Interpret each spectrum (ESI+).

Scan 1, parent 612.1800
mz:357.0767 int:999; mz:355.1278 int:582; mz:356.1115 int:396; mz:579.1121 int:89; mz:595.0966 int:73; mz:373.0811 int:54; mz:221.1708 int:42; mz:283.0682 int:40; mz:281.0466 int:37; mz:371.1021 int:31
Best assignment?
Reads as siloxane background ion. This scan alone may not settle the call. Observed at 20.3 min.

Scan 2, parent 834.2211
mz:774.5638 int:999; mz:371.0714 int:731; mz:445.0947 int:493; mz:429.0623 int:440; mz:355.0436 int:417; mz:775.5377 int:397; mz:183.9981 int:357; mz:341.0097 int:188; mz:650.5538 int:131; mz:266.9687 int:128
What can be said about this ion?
Reads as siloxane background ion. This scan alone may not settle the call. Observed at 19.5 min.

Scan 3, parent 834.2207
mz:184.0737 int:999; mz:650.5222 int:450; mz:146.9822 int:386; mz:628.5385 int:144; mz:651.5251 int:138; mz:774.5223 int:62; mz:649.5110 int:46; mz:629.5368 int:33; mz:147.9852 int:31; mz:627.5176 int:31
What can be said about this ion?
Reads as siloxane background ion. This scan alone may not settle the call. Observed at 19.8 min.

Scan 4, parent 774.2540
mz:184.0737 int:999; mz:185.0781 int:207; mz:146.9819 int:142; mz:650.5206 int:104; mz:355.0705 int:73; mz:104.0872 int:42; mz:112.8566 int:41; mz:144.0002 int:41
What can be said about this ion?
Reads as siloxane background ion. This scan alone may not settle the call. Observed at 19.9 min.

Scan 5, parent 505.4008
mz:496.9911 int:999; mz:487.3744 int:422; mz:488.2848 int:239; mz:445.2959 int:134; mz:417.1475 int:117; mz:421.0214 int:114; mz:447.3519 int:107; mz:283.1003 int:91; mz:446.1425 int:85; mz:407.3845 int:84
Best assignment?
Tentative composition C30H53N2O4+. This scan alone may not settle the call. Much of the strong signal is not assigned to this ion. Observed at 19.2 min.

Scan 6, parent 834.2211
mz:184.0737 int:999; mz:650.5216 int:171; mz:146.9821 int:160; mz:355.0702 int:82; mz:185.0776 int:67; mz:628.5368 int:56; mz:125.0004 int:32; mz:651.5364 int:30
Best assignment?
Reads as siloxane background ion. This scan alone may not settle the call. Observed at 19.5 min.

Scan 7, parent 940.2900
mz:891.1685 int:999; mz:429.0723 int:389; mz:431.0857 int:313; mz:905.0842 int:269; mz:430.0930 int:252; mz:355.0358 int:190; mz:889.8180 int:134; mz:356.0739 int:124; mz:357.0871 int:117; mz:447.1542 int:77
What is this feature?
Reads as siloxane background ion. This scan alone may not settle the call. Observed at 20.2 min.

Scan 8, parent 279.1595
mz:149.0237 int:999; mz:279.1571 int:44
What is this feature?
Ion C16H23O4+, likely [M+H]+ of C16H22O4; structure open. Class: Benzene and substituted derivatives. Observed at 19.3 min.
Peak formulas, by exact mass: 149.0237 = C8H5O3+ | 279.1571 = C16H23O4+ (precursor)
Structure candidates for C16H22O4 [M+H]+, most likely first: Octyl hydrogen phthalate, CCCCCCCCOC(=O)c1ccccc1C(=O)O 0.28 | Dibutyl phthalate, CCCCOC(=O)c1ccccc1C(=O)OCCCC 0.07 | Diisobutyl phthalate, CC(C)COC(=O)c1ccccc1C(=O)OCC(C)C 0.07 | something else 0.58

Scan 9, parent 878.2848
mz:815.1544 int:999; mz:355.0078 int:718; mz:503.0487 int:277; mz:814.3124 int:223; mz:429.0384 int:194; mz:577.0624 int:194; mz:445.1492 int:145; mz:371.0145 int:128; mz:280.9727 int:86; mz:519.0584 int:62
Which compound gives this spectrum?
Reads as siloxane background ion. This scan alone may not settle the call. Observed at 19.6 min.

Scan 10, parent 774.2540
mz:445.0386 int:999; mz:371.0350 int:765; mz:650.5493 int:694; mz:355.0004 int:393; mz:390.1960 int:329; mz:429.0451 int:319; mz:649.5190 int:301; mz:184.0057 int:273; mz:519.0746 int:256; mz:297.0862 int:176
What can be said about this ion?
Reads as siloxane background ion. This scan alone may not settle the call. Observed at 19.9 min.

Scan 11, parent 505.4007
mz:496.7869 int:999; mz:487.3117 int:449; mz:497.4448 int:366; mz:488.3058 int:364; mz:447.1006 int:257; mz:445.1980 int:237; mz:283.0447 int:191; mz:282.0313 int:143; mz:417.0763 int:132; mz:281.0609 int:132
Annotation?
Tentative composition C30H53N2O4+. This scan alone may not settle the call. Much of the strong signal is not assigned to this ion. Observed at 19.7 min.

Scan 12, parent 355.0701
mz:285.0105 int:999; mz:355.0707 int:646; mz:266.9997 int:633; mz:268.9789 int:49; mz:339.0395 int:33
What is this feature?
Reads as siloxane background ion. Observed at 20.3 min.

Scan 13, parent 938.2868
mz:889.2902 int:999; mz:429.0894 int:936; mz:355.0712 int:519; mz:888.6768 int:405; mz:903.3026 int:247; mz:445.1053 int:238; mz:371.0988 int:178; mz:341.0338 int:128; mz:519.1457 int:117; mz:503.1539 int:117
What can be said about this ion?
Reads as siloxane background ion. This scan alone may not settle the call. Observed at 20.4 min.

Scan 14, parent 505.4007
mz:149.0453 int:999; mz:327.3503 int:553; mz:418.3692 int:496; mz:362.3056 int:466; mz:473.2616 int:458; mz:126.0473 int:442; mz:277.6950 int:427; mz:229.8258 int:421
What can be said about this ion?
Tentative composition C30H53N2O4+. This scan alone may not settle the call. Observed at 19.7 min.

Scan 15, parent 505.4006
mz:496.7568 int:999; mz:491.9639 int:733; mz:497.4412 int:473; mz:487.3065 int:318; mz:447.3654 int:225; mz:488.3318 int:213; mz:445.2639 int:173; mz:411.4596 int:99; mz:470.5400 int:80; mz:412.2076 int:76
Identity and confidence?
Tentative composition C30H53N2O4+. This scan alone may not settle the call. Observed at 19.4 min.

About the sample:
Species: Homo sapiens
Instrument: LTQ Velos ETD
Material: cerebrospinal fluid
Clinical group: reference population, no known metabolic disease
Method: LC-MS/MS lipidomics, positive mode
Study: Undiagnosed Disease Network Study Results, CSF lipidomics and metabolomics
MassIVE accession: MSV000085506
